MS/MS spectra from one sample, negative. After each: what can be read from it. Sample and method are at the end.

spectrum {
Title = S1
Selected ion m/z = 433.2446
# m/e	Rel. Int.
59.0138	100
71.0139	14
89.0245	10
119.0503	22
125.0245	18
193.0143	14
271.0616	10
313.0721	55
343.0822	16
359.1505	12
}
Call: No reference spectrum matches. No formula scored well. Small ions: 125.0245 C6H5O3-, 89.0245 C3H5O3-, 71.0139 C3H3O2-, 59.0138 C2H3O2-. Collision energy 27.5.

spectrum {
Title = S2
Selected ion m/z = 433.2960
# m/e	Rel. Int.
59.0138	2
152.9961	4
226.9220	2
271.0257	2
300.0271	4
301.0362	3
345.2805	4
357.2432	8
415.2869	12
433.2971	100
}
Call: Ion C26H41O5-, likely [M-H]- of C26H42O5; structure open. Collision energy 27.5.
Annotated peaks: m/z 59.0138 C2H3O2-; m/z 345.2805 C23H37O2- loss of C3H4O3; m/z 357.2432 C23H33O3- loss of C3H8O2; m/z 415.2869 C26H39O4- loss of H2O; m/z 433.2971 precursor

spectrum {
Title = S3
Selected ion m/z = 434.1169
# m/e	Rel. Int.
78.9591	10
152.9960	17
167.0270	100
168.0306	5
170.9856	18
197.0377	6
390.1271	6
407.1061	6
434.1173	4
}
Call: Tentative composition C25H21ClNO4-. Collision energy 27.5.
Annotated peaks: m/z 78.9591 CClO2-; m/z 152.9960 C4H6ClO4-; m/z 167.0270 C9H8ClO-; m/z 170.9856 C7H4ClO3-; m/z 197.0377 C10H10ClO2-; m/z 390.1271 C24H21ClNO2- loss of CO2; m/z 407.1061 C24H20ClO4- loss of HCN; m/z 434.1173 precursor

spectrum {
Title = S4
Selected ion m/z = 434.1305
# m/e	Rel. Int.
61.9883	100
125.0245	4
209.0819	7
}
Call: Tentative composition C17H24NO12-. Collision energy 27.5.
Annotated peaks: m/z 125.0245 C6H5O3-; m/z 209.0819 C11H13O4-

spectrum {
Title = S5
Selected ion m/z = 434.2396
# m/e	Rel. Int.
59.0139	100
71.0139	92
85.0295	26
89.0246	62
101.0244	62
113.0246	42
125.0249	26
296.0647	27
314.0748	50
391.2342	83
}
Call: Tentative composition C20H36NO9-. Collision energy 27.5.
Annotated peaks: m/z 59.0139 C2H3O2-; m/z 71.0139 C3H3O2-; m/z 85.0295 C4H5O2-; m/z 89.0246 C3H5O3-; m/z 101.0244 C4H5O3-; m/z 113.0246 C5H5O3-; m/z 125.0249 C6H5O3-; m/z 391.2342 C19H35O8- loss of HNCO

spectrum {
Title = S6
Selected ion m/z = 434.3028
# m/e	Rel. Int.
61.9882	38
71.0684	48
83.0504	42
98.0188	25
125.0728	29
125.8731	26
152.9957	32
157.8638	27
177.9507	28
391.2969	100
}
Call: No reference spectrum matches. No formula scored well. Precursor loses HNCO to 391.2969. Small ions: 125.0728 C6H9N2O-, 83.0504 C5H7O-. Collision energy 27.5.

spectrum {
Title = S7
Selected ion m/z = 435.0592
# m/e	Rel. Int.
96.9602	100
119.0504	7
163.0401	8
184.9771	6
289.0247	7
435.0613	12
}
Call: Tentative composition C16H19O12S-. Collision energy 27.5.
Annotated peaks: m/z 96.9602 HO4S-; m/z 119.0504 C8H7O-; m/z 163.0401 C9H7O3-; m/z 184.9771 C3H5O7S-; m/z 289.0247 C7H13O10S-; m/z 435.0613 precursor

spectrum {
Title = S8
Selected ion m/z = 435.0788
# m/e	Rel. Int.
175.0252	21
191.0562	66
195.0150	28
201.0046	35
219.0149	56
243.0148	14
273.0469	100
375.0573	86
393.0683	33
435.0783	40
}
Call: Tentative composition C16H19O14-. Collision energy 27.5.
Annotated peaks: m/z 175.0252 C6H7O6-; m/z 191.0562 C7H11O6-; m/z 195.0150 C5H7O8-; m/z 201.0046 C7H5O7-; m/z 219.0149 C7H7O8-; m/z 243.0148 C9H7O8-; m/z 273.0469 C7H13O11-; m/z 375.0573 C14H15O12- loss of C2H4O2; m/z 393.0683 C14H17O13- loss of C2H2O; m/z 435.0783 precursor

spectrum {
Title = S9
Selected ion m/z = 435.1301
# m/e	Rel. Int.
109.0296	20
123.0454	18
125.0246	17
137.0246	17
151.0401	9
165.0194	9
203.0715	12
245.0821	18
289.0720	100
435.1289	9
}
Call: Tentatively Catechin 7-O-rhamnopyranoside, CC1OC(Oc2cc(O)c3c(c2)OC(c2ccc(O)c(O)c2)C(O)C3)C(O)C(O)C1O or a related isomer (C21H24O10, [M-H]-). Collision energy 27.5.
Annotated peaks: m/z 109.0296 C6H5O2-; m/z 123.0454 C7H7O2-; m/z 125.0246 C6H5O3-; m/z 137.0246 C7H5O3-; m/z 151.0401 C8H7O3-; m/z 165.0194 C8H5O4-; m/z 203.0715 C12H11O3-; m/z 245.0821 C14H13O4-; m/z 289.0720 C15H13O6-; m/z 435.1289 precursor
Chance of each structure for C21H24O10 [M-H]-: Catechin 7-O-rhamnopyranoside, CC1OC(Oc2cc(O)c3c(c2)OC(c2ccc(O)c(O)c2)C(O)C3)C(O)C(O)C1O, p=31%; other, p=69%

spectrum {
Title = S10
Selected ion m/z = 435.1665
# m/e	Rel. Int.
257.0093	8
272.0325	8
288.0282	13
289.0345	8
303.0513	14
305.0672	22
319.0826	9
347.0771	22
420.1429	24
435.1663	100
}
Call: Tentative composition C22H27O9-. Collision energy 27.5.
Annotated peaks: m/z 272.0325 C14H8O6-•; m/z 288.0282 C14H8O7-•; m/z 303.0513 C15H11O7-; m/z 305.0672 C15H13O7-; m/z 319.0826 C16H15O7-; m/z 347.0771 C17H15O8- loss of C5H12O; m/z 420.1429 C21H24O9-•; m/z 435.1663 precursor
Chance of each structure for C22H28O9 [M-H]-: COc1cc(C2OC(c3cc(OC)c(O)c(OC)c3)C(CO)C2CO)cc(OC)c1O, p=10%; other, p=90%

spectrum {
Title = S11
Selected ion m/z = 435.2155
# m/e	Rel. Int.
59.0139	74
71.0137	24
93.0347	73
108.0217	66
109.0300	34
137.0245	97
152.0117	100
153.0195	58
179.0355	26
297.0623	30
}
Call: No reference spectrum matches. Tentative formulas, best first: C20H36O8P-, score 0.65. Top candidate: [M-H]- of C20H37O8P. Under C20H36O8P-: fragment formulas: 179.0355 C9H7O4-, 153.0195 C7H5O4-, 137.0245 C7H5O3-, 109.0300 C6H5O2-, 93.0347 C6H5O-, 71.0137 C3H3O2-, 59.0139 C2H3O2-. Collision energy 27.5.

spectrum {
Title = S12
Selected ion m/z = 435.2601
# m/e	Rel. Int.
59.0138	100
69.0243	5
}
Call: Tentative composition C21H39O9-. Collision energy 27.5.
Annotated peaks: m/z 59.0138 C2H3O2-
Chance of each structure for C19H36O7 [M+CH3COO]-: CC(CCC1C(C)CC(O)CC1(C)C)OC1OC(CO)C(O)C(O)C1O, p=6%; CC(O)CCC1C(C)CC(OC2OC(CO)C(O)C(O)C2O)CC1(C)C, p=5%; other, p=89%

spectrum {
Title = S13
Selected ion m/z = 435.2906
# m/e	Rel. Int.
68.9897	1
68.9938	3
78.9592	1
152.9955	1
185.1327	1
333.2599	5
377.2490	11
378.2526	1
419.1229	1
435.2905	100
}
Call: Tentative composition C29H39O3-. Collision energy 27.5.
Annotated peaks: m/z 333.2599 C25H33-; m/z 377.2490 C26H33O2- loss of C3H6O; m/z 435.2905 precursor

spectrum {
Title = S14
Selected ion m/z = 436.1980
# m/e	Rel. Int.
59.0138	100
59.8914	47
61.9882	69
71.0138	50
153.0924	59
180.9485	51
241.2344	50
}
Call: Tentative composition C22H30NO8-. Collision energy 27.5.
Annotated peaks: m/z 59.0138 C2H3O2-; m/z 71.0138 C3H3O2-; m/z 153.0924 C9H13O2-

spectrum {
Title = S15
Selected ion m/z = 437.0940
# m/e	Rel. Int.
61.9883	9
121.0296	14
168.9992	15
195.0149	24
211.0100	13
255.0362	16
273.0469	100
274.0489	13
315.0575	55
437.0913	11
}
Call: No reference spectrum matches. No formula scored well. Collision energy 27.5.

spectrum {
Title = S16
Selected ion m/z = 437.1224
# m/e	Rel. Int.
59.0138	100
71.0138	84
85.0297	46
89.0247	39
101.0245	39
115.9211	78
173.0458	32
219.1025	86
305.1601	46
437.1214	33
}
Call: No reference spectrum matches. No formula scored well. Small ions: 173.0458 C7H9O5-, 101.0245 C4H5O3-, 89.0247 C3H5O3-, 85.0297 C4H5O2-, 71.0138 C3H3O2-, 59.0138 C2H3O2-. Possible markers: 89.0247 (lactate). Collision energy 27.5.

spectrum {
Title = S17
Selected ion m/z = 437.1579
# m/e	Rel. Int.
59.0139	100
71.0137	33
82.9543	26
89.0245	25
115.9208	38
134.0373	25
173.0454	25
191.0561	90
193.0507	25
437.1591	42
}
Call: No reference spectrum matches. No formula scored well. Small ions: 89.0245 C3H5O3-, 71.0137 C3H3O2-, 59.0139 C2H3O2-. Possible markers: 89.0245 (lactate). Collision energy 27.5.

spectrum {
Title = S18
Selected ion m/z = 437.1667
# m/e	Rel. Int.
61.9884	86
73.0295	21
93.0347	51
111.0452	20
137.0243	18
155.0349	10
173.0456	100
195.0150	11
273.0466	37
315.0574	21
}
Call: Tentative composition C18H29O12-. Collision energy 27.5.
Annotated peaks: m/z 73.0295 C3H5O2-; m/z 93.0347 C6H5O-; m/z 111.0452 C6H7O2-; m/z 137.0243 C7H5O3-; m/z 155.0349 C7H7O4-; m/z 173.0456 C7H9O5-; m/z 195.0150 C5H7O8-; m/z 273.0466 C7H13O11-; m/z 315.0574 C9H15O12-

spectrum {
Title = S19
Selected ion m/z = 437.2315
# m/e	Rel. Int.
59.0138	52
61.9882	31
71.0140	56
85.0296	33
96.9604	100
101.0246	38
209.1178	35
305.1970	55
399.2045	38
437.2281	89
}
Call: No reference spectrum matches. No formula scored well. Small ions: 101.0246 C4H5O3-, 85.0296 C4H5O2-, 71.0140 C3H3O2-, 59.0138 C2H3O2-. Collision energy 27.5.

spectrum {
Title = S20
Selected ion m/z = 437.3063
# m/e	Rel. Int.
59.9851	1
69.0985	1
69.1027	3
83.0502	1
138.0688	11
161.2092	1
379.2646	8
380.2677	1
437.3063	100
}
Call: Tentative composition C29H41O3-. Collision energy 27.5.
Annotated peaks: m/z 83.0502 C5H7O-; m/z 138.0688 C8H10O2-•; m/z 379.2646 C26H35O2- loss of C3H6O; m/z 437.3063 precursor

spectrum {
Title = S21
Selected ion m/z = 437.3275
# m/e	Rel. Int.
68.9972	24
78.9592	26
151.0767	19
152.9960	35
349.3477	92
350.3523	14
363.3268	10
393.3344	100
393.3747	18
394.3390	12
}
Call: Tentative composition C26H45O5-. Collision energy 27.5.

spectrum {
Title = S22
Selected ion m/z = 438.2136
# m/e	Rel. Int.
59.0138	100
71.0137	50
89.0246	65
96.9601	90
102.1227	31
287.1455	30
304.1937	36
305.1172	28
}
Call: Tentative composition C22H32NO8-. Collision energy 27.5.
Annotated peaks: m/z 59.0138 C2H3O2-; m/z 71.0137 C3H3O2-; m/z 89.0246 C3H5O3-; m/z 287.1455 C21H19O-

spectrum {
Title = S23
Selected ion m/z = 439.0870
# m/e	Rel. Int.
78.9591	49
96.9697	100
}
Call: Tentative composition C12H24O15P-. Collision energy 27.5.
Annotated peaks: m/z 78.9591 O3P-; m/z 96.9697 H2O4P-

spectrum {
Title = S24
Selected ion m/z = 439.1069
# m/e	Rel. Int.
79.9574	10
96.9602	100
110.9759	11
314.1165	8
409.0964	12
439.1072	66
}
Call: Ion C20H23O9S-, likely [M-H]- of C20H24O9S; structure open. Collision energy 27.5.
Annotated peaks: m/z 96.9602 HO4S-; m/z 110.9759 CH3O4S-; m/z 409.0964 C19H21O8S- loss of CH2O; m/z 439.1072 precursor
Chance of each structure for C20H24O9S [M-H]-: COc1cc(CC2COC(c3ccc(O)c(OC)c3)C2COS(=O)(=O)O)ccc1O (in silico), p=13%; COc1cc(C2c3cc(O)c(OC)cc3CC(CO)C2COS(=O)(=O)O)ccc1O, p=5%; other, p=82%

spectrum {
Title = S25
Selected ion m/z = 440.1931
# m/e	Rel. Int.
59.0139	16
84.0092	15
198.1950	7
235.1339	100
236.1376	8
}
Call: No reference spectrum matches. No formula scored well. Small ions: 84.0092 C3H2NO2-, 59.0139 C2H3O2-. Collision energy 27.5.

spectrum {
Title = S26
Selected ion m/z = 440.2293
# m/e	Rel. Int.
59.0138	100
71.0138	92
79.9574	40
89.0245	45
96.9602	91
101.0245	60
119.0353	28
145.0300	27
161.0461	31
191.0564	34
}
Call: Tentative composition C22H34NO8-. Collision energy 27.5.
Annotated peaks: m/z 59.0138 C2H3O2-; m/z 71.0138 C3H3O2-; m/z 89.0245 C3H5O3-; m/z 101.0245 C4H5O3-; m/z 119.0353 C4H7O4-; m/z 145.0300 C9H5O2-; m/z 161.0461 C6H9O5-; m/z 191.0564 C7H11O6-

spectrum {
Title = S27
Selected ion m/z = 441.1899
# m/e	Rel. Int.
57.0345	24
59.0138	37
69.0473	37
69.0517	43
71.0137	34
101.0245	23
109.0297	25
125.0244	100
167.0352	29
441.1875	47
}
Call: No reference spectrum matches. No formula scored well. Small ions: 125.0244 C6H5O3-, 109.0297 C6H5O2-, 101.0245 C4H5O3-, 71.0137 C3H3O2-, 59.0138 C2H3O2-, 57.0345 C3H5O-. Collision energy 27.5.

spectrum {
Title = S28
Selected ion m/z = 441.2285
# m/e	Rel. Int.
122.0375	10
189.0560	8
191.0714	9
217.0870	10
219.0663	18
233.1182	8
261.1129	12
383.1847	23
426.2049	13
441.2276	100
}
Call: Ion C26H33O6-, likely [M-H]- of C26H34O6; structure open. Collision energy 27.5.
Annotated peaks: m/z 122.0375 C7H6O2-•; m/z 189.0560 C11H9O3-; m/z 191.0714 C11H11O3-; m/z 217.0870 C13H13O3-; m/z 219.0663 C12H11O4-; m/z 233.1182 C14H17O3-; m/z 261.1129 C15H17O4-; m/z 426.2049 C25H30O6-•; m/z 441.2276 precursor

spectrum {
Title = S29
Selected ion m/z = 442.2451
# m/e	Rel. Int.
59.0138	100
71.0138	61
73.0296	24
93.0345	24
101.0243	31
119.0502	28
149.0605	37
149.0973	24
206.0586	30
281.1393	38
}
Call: Tentative composition C22H36NO8-. Collision energy 27.5.
Annotated peaks: m/z 59.0138 C2H3O2-; m/z 71.0138 C3H3O2-; m/z 73.0296 C3H5O2-; m/z 93.0345 C6H5O-; m/z 101.0243 C4H5O3-; m/z 119.0502 C8H7O-; m/z 149.0605 C9H9O2-; m/z 149.0973 C10H13O-; m/z 206.0586 C11H10O4-•; m/z 281.1393 C15H21O5-

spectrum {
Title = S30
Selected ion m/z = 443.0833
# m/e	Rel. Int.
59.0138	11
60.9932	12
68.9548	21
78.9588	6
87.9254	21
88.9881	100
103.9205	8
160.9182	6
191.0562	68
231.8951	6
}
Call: Tentative composition C18H19O13-. Collision energy 27.5.
Annotated peaks: m/z 59.0138 C2H3O2-; m/z 60.9932 CHO3-; m/z 88.9881 C2HO4-; m/z 191.0562 C7H11O6-

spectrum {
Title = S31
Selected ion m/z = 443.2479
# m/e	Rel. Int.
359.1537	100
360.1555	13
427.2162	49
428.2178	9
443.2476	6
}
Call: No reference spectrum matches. Tentative formulas, best first: C23H39O6S-, score 0.17. Collision energy 27.5.

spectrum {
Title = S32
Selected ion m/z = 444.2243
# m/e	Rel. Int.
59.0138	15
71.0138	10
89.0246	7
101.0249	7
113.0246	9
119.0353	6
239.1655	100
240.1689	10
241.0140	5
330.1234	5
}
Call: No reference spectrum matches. Tentative formulas, best first: C21H34NO9-, score 0.89. Under C21H34NO9-: fragment formulas: 239.1655 C14H23O3-, 119.0353 C4H7O4-, 113.0246 C5H5O3-, 101.0249 C4H5O3-, 89.0246 C3H5O3-, 71.0138 C3H3O2-, 59.0138 C2H3O2-. Collision energy 27.5.

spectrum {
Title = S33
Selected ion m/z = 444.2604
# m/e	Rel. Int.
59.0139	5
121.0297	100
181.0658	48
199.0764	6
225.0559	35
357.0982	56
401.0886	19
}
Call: Tentative composition C22H38NO8-. Collision energy 27.5.
Annotated peaks: m/z 59.0139 C2H3O2-; m/z 121.0297 C7H5O2-; m/z 181.0658 C13H9O-; m/z 199.0764 C13H11O2-; m/z 225.0559 C14H9O3-

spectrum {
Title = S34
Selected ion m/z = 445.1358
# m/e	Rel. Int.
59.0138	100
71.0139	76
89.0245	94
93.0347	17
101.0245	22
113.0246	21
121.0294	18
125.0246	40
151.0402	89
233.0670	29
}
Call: Tentatively COC(=O)c1ccccc1OC1OC(COC2OCC(O)(CO)C2O)C(O)C(O)C1O or a related isomer (C19H26O12, [M-H]-). Collision energy 27.5.
Annotated peaks: m/z 59.0138 C2H3O2-; m/z 71.0139 C3H3O2-; m/z 89.0245 C3H5O3-; m/z 93.0347 C6H5O-; m/z 101.0245 C4H5O3-; m/z 113.0246 C5H5O3-; m/z 121.0294 C7H5O2-; m/z 125.0246 C6H5O3-; m/z 151.0402 C8H7O3-; m/z 233.0670 C9H13O7-
Chance of each structure for C19H26O12 [M-H]-: COC(=O)c1ccccc1OC1OC(COC2OCC(O)(CO)C2O)C(O)C(O)C1O, p=26%; Gaultherin, COC(=O)c1ccccc1OC1OC(COC2OCC(O)C(O)C2O)C(O)C(O)C1O, p=9%; other, p=65%

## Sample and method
Source given for the study: Schisandra chinensis
MS platform: Q Exactive
Study: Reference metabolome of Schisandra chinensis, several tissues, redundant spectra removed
